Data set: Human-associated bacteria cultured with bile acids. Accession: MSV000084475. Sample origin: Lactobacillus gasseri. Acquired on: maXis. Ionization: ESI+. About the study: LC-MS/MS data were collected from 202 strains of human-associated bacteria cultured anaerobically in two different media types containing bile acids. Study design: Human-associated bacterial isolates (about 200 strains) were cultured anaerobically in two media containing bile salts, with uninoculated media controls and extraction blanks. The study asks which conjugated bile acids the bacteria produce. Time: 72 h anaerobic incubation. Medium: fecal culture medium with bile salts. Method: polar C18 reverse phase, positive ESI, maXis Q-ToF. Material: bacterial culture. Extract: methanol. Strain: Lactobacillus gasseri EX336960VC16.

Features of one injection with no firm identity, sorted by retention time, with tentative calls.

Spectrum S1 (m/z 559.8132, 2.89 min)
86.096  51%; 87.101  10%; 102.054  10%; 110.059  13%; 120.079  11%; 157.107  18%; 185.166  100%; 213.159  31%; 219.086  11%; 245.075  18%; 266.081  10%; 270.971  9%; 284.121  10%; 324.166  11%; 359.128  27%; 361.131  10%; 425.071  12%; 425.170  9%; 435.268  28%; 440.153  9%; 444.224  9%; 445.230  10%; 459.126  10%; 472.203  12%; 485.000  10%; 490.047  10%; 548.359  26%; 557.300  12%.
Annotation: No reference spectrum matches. No confident formula. Low-mass fragments fit 86.096 C5H12N+.

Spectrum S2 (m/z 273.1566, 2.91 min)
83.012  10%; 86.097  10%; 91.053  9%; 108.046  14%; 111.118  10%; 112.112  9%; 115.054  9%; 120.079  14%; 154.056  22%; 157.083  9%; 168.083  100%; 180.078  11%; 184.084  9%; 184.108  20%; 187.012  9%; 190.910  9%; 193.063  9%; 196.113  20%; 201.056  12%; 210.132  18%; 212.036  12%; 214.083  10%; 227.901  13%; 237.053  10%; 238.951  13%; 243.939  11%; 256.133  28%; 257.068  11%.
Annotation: Ion formula probably C14H22N2NaO2+. Much of the strong signal is not assigned to this ion.

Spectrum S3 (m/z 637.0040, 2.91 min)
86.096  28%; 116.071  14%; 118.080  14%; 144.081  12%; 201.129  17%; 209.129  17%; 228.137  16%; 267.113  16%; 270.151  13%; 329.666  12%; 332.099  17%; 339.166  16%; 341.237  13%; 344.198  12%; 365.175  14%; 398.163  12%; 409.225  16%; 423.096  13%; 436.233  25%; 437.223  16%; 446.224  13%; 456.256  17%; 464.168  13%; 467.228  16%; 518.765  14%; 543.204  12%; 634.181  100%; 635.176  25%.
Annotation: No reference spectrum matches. No confident formula. Low-mass fragments fit 144.081 C10H10N+, 116.071 C5H10NO2+, 86.096 C5H12N+.

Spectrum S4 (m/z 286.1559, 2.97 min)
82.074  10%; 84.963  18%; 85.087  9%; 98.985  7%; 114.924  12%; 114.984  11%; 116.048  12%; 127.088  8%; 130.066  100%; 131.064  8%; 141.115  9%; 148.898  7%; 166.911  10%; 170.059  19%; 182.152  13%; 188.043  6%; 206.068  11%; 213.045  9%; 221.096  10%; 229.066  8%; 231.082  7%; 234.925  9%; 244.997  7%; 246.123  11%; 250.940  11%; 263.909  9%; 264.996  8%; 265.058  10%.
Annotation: C16H20N3O2+; most likely C16H19N3O2 as [M+H]+. No structure assigned.
Peak formulas, by exact mass: 127.088 = C6H11N2O+ | 130.066 = C9H8N+ | 170.059 = C11H8NO+ | 246.123 = C13H16N3O2+ loss of C3H4

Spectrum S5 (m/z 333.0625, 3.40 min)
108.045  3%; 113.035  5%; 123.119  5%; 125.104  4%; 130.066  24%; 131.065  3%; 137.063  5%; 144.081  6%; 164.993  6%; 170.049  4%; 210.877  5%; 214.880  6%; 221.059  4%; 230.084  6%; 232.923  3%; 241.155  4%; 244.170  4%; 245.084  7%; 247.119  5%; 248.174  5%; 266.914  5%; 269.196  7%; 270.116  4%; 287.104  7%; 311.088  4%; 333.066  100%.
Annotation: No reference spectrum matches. No confident formula. Low-mass fragments fit 144.081 C10H10N+, 130.066 C9H8N+, 108.045 C6H6NO+.

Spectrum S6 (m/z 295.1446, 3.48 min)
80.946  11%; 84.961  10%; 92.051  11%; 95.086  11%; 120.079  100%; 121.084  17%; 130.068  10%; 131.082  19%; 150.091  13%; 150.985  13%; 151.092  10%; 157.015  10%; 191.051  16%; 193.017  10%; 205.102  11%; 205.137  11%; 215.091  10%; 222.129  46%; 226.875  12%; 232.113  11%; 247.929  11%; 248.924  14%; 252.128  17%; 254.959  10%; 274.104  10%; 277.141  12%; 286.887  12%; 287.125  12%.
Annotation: Ion formula probably C18H19N2O2+. Much of the strong signal is not assigned to this ion.

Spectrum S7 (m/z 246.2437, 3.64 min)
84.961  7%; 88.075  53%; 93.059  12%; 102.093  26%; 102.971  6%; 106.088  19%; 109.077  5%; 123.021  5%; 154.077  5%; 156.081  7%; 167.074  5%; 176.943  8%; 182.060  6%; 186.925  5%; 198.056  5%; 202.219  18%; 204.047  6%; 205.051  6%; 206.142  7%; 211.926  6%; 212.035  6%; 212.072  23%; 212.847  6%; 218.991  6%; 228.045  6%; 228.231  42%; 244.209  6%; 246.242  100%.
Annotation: Ion formula probably C14H32NO2+.

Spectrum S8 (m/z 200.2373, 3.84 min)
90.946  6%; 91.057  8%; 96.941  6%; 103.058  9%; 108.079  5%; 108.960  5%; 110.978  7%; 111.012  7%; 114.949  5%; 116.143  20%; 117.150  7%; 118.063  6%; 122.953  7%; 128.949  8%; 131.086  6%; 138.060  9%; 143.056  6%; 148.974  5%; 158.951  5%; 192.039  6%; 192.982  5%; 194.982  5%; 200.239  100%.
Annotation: Composition C13H30N+; not identified further.

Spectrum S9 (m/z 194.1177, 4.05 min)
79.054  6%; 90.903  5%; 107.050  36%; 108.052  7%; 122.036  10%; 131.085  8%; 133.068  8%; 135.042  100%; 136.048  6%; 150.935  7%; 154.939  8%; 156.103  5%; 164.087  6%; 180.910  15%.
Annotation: Composition C11H16NO2+; not identified further. This scan alone may not settle the call. Much of the strong signal is not assigned to this ion.

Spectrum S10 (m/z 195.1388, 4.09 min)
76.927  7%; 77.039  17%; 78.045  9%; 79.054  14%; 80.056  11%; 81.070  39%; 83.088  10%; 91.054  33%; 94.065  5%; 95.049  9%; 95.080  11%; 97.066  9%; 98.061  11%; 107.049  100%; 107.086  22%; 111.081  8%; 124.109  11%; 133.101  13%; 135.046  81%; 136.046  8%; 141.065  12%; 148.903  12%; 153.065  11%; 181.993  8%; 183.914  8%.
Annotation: C12H19O2+; most likely C12H18O2 as [M+H]+. No structure assigned.
Peak formulas, by exact mass: 77.039 = C6H5+ | 79.054 = C6H7+ | 81.070 = C6H9+ | 91.054 = C7H7+ | 95.049 = C6H7O+ | 97.066 = C6H9O+ loss of C6H10O | 107.049 = C7H7O+ loss of C5H12O | 107.086 = C8H11+ loss of C4H8O2 | 111.081 = C7H11O+ loss of C5H8O | 133.101 = C10H13+ loss of C2H6O2

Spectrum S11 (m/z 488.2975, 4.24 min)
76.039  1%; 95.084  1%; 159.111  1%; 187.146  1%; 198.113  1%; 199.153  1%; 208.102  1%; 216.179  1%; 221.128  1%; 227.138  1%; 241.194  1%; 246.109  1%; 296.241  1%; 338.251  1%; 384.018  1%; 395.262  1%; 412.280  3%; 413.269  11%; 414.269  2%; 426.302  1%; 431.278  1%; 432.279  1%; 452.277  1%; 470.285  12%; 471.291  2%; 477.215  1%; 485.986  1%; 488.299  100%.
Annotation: Composition C26H43NNaO6+; not identified further. This scan alone may not settle the call.

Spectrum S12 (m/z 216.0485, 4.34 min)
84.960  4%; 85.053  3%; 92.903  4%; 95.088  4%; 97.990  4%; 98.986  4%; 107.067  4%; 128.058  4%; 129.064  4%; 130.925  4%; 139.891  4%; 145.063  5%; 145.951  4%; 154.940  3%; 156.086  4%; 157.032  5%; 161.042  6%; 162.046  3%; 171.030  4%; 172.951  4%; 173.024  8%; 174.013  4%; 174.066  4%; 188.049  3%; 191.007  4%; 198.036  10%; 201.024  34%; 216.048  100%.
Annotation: Composition C12H10NOS+; not identified further. This scan alone may not settle the call.

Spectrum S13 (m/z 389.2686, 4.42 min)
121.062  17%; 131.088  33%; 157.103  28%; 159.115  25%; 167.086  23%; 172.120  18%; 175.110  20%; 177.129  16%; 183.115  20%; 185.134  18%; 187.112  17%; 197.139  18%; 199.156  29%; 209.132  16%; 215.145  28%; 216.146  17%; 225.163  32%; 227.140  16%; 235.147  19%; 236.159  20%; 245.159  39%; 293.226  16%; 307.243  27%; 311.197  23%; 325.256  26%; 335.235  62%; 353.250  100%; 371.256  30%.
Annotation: Composition C24H37O4+; not identified further.

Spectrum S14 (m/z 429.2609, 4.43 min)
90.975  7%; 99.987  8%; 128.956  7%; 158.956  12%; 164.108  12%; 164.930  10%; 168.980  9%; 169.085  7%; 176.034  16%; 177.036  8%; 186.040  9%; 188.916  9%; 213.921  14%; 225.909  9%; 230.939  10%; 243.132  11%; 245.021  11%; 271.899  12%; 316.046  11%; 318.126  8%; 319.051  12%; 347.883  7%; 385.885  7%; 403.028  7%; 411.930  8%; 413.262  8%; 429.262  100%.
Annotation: Ion formula probably C24H38NaO5+. This scan alone may not settle the call. Much of the strong signal is not assigned to this ion.

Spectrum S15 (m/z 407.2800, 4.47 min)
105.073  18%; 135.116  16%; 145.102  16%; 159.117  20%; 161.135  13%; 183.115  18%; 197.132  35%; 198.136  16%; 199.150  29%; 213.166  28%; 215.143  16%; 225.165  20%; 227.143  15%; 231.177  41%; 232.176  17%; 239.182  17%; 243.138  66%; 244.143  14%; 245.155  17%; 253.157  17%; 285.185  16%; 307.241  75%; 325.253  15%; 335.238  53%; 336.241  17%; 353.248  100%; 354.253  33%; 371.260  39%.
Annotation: Composition C24H39O5+; not identified further. This scan alone may not settle the call.

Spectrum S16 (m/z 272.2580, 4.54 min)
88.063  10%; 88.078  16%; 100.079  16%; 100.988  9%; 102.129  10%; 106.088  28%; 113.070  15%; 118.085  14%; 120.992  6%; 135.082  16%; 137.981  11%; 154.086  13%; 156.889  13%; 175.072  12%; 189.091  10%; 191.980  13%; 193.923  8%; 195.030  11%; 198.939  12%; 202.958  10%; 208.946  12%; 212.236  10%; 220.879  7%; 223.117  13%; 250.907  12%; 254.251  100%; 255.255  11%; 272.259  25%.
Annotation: Composition C16H34NO2+; not identified further. Much of the strong signal is not assigned to this ion.

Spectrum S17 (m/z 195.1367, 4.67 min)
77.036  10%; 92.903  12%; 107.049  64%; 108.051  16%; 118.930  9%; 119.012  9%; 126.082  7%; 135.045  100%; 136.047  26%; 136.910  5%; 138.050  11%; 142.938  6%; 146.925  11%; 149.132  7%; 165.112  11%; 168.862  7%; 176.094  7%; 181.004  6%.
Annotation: Ion formula probably C12H19O2+. This scan alone may not settle the call. Much of the strong signal is not assigned to this ion.

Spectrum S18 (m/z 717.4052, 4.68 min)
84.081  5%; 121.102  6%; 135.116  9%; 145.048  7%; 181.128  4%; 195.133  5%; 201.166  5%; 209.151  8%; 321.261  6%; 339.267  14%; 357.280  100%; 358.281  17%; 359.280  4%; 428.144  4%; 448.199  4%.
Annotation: Composition C36H61O14+; not identified further. This scan alone may not settle the call.
Peak formulas, by exact mass: 121.102 = C9H13+ | 357.280 = C24H37O2+ | 359.280 = C20H39O5+

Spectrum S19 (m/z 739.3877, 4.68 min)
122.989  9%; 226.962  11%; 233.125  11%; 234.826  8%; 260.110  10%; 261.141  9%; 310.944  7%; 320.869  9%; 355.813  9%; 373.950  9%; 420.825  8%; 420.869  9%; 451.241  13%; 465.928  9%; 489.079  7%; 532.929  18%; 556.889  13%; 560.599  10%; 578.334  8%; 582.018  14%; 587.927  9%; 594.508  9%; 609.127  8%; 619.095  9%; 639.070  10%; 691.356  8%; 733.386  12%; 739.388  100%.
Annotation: Ion formula probably C36H60NaO14+. Another ion of the same compound would help confirm this.
